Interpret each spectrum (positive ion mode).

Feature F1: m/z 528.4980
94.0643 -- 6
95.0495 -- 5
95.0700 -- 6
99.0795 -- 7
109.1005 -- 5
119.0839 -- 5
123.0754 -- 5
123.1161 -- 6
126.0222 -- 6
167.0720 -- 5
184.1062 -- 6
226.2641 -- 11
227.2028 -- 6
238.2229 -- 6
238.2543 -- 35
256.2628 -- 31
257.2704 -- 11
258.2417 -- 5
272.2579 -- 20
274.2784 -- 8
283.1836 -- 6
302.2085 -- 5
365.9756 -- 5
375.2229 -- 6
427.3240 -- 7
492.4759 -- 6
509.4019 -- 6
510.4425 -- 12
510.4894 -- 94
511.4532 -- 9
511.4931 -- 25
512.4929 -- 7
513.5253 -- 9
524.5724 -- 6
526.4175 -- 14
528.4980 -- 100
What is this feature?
Ion formula C32H66NO4+; adduct and structure open. Observed at 9.2 min.

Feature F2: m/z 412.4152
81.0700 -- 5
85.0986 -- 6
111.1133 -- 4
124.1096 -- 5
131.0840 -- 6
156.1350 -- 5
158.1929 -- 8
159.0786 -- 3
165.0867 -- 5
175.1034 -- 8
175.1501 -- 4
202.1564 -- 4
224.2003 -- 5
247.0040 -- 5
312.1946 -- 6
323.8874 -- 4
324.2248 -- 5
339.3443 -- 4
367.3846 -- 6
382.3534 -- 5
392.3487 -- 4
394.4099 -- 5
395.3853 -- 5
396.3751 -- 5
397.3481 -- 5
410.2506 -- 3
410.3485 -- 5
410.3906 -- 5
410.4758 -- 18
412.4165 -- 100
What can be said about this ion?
Losses from the precursor: NH3 to 395.3853. Fragments with one fitting formula: 81.0700 C6H9+. Observed at 9.2 min.

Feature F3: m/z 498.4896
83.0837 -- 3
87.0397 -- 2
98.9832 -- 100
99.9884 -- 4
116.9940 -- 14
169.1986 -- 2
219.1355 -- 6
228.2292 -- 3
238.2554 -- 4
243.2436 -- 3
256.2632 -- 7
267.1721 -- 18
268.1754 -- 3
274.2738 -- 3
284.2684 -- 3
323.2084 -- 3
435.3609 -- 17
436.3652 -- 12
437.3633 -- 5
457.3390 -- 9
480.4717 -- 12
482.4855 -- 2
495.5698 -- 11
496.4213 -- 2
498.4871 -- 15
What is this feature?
Ion formula C31H64NO3+; adduct and structure open. A better scan would help confirm this. Much of the strong signal is not assigned to this ion. Observed at 9.2 min.

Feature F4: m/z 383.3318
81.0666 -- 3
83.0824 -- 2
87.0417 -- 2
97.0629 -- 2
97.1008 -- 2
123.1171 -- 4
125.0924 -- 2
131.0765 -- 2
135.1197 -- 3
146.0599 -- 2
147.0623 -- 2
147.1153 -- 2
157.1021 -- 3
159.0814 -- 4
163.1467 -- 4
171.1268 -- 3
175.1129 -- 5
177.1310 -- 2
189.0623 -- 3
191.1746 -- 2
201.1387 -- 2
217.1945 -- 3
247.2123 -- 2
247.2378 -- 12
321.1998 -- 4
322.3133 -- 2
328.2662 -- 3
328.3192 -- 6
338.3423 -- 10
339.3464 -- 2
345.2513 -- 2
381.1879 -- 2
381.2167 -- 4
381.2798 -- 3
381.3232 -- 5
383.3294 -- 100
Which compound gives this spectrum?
Ion formula C27H43O+; adduct and structure open. A better scan would help confirm this. Observed at 9.2 min.

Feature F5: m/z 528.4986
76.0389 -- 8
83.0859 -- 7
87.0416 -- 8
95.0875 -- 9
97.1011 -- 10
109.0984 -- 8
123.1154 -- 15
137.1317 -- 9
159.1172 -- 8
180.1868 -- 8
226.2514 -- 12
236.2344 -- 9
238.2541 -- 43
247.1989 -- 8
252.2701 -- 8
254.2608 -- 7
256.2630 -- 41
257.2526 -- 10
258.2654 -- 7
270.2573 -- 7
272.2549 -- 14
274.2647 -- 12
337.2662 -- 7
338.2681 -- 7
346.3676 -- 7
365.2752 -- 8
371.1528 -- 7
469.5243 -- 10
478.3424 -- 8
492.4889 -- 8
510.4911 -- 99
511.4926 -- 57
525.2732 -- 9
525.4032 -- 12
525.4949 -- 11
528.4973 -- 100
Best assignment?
Ion formula C32H66NO4+; adduct and structure open. Observed at 9.1 min.

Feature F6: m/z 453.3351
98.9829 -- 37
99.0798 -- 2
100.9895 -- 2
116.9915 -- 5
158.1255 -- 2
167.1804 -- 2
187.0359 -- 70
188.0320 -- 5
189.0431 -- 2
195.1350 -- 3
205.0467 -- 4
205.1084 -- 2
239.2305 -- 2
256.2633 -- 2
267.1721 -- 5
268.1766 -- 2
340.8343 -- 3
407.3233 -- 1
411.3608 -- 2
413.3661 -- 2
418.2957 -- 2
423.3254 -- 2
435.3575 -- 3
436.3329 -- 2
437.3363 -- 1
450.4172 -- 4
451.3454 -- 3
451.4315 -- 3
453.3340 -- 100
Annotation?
Ion formula C30H45O3+; adduct and structure open. A better scan would help confirm this. Much of the strong signal is not assigned to this ion. Observed at 9.2 min.

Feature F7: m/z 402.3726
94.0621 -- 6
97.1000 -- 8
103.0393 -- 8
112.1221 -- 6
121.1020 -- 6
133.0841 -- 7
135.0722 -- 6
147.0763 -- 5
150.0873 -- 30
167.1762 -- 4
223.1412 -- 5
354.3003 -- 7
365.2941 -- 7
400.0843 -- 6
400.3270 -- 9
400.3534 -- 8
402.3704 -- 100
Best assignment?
Best ion formula, uncertain: C27H48NO+. A better scan would help confirm this. Observed at 9.1 min.

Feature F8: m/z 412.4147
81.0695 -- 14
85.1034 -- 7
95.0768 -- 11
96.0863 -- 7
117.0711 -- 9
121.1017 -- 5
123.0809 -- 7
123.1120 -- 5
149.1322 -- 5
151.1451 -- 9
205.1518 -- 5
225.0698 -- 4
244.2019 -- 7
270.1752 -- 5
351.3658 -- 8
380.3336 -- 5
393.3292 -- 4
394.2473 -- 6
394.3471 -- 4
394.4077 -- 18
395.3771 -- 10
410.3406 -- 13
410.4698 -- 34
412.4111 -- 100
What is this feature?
Best ion formula, uncertain: C26H54NO2+. Observed at 9.2 min.

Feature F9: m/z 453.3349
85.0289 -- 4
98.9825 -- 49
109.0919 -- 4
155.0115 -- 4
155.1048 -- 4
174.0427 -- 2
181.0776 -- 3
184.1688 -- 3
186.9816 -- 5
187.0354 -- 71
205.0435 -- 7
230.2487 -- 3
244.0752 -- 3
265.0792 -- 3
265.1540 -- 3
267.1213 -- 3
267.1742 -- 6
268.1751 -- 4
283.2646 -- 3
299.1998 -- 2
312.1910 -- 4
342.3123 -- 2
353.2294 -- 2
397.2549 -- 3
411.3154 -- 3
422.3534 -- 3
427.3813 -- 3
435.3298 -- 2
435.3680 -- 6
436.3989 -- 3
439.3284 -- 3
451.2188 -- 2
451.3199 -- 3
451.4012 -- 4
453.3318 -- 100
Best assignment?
Ion formula C30H45O3+; adduct and structure open. A better scan would help confirm this. Much of the strong signal is not assigned to this ion. Observed at 9.2 min.

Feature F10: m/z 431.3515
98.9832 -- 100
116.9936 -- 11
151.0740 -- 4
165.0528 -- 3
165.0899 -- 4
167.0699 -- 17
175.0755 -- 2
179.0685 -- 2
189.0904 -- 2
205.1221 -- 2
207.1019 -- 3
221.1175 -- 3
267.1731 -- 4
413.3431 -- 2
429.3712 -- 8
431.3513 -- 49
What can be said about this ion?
Best ion formula, uncertain: C28H47O3+. A better scan would help confirm this. Much of the strong signal is not assigned to this ion. Observed at 9.2 min.

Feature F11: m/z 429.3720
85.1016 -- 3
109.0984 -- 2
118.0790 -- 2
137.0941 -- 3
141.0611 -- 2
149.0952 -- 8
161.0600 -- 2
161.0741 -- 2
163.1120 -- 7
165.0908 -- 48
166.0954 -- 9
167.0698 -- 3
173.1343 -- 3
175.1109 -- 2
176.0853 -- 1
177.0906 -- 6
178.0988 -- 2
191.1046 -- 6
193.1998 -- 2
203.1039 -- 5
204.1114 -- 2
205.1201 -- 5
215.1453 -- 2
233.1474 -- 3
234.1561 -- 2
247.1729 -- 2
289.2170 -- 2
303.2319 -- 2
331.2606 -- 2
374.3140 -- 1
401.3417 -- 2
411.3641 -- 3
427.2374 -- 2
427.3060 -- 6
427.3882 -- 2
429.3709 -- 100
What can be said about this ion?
Ion C29H49O2+, likely [M+H]+ of C29H48O2; structure open. Observed at 9.1 min.
Candidates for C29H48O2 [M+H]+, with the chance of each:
  Cc1c(C)c2c(c(C)c1O)CCC(C)(C=CCC(C)CCCC(C)CCCC(C)C)O2 0.30
  C=C(C)C(CCC(C)CCCC(C)C)CCC1(C)CCc2c(C)c(O)c(C)c(C)c2O1 0.04
  other 0.66
Peaks:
  429.3709 C29H49O2+ (precursor)
  401.3417 C27H45O2+ loss of C2H4
  331.2606 C22H35O2+ loss of C7H14
  303.2319 C20H31O2+
  205.1201 C13H17O2+
  191.1046 C12H15O2+
  177.0906 C11H13O2+
  165.0908 C10H13O2+
  149.0952 C10H13O+
  137.0941 C9H13O+
  85.1016 C6H13+

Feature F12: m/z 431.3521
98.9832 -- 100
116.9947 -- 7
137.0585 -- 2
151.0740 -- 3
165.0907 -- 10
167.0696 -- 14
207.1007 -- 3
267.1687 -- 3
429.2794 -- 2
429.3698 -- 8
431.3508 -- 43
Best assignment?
Best ion formula, uncertain: C28H47O3+. A better scan would help confirm this. Much of the strong signal is not assigned to this ion. Observed at 9.2 min.

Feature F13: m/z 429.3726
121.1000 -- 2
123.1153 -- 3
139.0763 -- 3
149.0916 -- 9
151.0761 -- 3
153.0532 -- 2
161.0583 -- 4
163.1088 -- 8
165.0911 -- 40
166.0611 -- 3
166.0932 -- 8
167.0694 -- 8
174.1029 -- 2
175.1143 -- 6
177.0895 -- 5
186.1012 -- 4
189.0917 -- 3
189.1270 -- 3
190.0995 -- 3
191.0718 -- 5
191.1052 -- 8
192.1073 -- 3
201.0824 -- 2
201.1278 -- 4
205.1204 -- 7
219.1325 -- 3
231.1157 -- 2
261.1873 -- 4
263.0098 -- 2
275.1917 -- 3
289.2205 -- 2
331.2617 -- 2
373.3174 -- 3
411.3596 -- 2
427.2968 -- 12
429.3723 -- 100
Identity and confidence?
Ion formula C29H49O2+; adduct and structure open. Observed at 9.1 min.

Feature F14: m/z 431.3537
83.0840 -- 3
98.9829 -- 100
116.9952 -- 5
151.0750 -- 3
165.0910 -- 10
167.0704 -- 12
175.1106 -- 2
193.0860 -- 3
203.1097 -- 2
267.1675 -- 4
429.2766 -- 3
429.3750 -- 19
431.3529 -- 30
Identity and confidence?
Best ion formula, uncertain: C28H47O3+. A better scan would help confirm this. Much of the strong signal is not assigned to this ion. Observed at 9.3 min.

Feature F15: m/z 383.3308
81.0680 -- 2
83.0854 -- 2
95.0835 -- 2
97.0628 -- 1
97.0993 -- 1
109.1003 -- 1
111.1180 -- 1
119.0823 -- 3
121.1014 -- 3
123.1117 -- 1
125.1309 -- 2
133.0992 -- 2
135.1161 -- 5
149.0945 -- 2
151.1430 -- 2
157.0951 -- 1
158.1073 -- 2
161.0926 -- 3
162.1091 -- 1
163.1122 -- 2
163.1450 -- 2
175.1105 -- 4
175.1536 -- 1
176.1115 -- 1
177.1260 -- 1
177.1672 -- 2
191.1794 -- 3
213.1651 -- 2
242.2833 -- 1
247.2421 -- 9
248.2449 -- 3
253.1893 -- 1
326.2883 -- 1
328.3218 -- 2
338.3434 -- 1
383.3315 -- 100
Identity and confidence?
Ion formula C27H43O+; adduct and structure open. Observed at 9.2 min.

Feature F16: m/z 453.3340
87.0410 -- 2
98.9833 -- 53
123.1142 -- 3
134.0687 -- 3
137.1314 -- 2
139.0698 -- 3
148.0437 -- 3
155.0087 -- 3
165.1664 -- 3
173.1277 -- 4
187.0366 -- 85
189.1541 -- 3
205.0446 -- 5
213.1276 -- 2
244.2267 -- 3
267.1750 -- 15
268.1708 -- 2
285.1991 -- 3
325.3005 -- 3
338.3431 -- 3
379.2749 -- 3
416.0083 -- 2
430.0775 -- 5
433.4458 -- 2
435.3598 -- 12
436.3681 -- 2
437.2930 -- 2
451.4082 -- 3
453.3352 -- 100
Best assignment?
Ion formula C30H45O3+; adduct and structure open. A better scan would help confirm this. Observed at 9.2 min.
Peaks:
  453.3352 C30H45O3+ (precursor)
  187.0366 C11H7O3+

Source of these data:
Species: Homo sapiens
Mass spectrometer: maXis
Preparation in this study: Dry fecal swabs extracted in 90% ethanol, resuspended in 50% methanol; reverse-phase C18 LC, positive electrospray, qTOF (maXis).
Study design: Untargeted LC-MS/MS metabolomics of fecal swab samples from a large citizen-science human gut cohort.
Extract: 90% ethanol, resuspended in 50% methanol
Material: feces
Clinical group: unhealthy (not otherwise specified)
Study: AmericanGut3K dataset
Tags: Fecal
Accession: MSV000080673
